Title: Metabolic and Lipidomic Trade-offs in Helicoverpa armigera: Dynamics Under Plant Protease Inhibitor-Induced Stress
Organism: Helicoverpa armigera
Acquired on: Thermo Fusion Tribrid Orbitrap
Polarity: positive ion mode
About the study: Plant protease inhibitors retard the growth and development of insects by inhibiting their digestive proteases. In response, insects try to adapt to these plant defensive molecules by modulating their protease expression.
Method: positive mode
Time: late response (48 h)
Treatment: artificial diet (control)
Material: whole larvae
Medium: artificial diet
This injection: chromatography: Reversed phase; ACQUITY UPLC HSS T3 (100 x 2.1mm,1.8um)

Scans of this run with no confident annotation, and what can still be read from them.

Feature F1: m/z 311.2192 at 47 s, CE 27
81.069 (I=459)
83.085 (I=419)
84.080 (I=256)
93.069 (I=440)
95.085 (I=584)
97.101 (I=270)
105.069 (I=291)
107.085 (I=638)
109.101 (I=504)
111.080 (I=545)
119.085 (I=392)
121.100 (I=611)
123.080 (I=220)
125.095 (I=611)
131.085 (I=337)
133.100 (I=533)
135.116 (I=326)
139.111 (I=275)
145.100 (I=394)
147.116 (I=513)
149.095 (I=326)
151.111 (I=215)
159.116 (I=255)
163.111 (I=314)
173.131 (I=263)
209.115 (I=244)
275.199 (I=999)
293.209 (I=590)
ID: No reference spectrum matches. Formula: undetermined. Low-mass fragments fit 163.111 C11H15O+, 151.111 C10H15O+, 149.095 C10H13O+, 147.116 C11H15+, 139.111 C9H15O+, 135.116 C10H15+, 133.100 C10H13+, 125.095 C8H13O+, 123.080 C8H11O+, 121.100 C9H13+, 119.085 C9H11+, 111.080 C7H11O+, 109.101 C8H13+, 107.085 C8H11+, 105.069 C8H9+, 97.101 C7H13+, 95.085 C7H11+, 93.069 C7H9+, 84.080 C5H10N+, 83.085 C6H11+, 81.069 C6H9+. Often a marker: 84.080 (lysine or pipecolate immonium); isomers are possible.

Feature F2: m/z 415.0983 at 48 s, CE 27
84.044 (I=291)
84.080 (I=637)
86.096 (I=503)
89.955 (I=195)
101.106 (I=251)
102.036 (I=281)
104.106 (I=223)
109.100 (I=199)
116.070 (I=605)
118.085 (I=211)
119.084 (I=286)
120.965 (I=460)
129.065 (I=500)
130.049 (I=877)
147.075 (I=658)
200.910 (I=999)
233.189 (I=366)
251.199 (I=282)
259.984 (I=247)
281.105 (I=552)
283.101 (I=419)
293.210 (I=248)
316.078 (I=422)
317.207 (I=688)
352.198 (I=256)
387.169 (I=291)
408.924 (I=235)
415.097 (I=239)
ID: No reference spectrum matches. Formula: undetermined. Low-mass fragments fit 147.075 C5H11N2O3+, 130.049 C5H8NO3+, 129.065 C5H9N2O2+, 119.084 C9H11+, 118.085 C5H12NO2+, 116.070 C5H10NO2+, 109.100 C8H13+, 104.106 C5H14NO+, 101.106 C5H13N2+, 86.096 C5H12N+, 84.080 C5H10N+, 84.044 C4H6NO+. Often a marker: 104.106 (choline), 86.096 (leucine or isoleucine immonium), 84.080 (lysine or pipecolate immonium); isomers are possible. The spectrum may be mixed.

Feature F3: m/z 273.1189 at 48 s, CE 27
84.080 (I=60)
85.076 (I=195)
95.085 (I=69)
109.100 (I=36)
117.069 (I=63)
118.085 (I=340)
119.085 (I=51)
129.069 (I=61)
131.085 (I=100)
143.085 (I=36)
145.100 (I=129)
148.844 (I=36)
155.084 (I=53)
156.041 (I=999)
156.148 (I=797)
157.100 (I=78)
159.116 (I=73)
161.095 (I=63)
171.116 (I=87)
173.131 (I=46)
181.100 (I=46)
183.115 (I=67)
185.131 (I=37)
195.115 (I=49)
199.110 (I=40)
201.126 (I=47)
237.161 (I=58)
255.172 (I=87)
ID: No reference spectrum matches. Formula: undetermined. Low-mass fragments fit 145.100 C11H13+, 131.085 C10H11+, 129.069 C10H9+, 119.085 C9H11+, 118.085 C5H12NO2+, 117.069 C9H9+, 95.085 C7H11+, 85.076 C4H9N2+, 84.080 C5H10N+. The spectrum may be mixed.
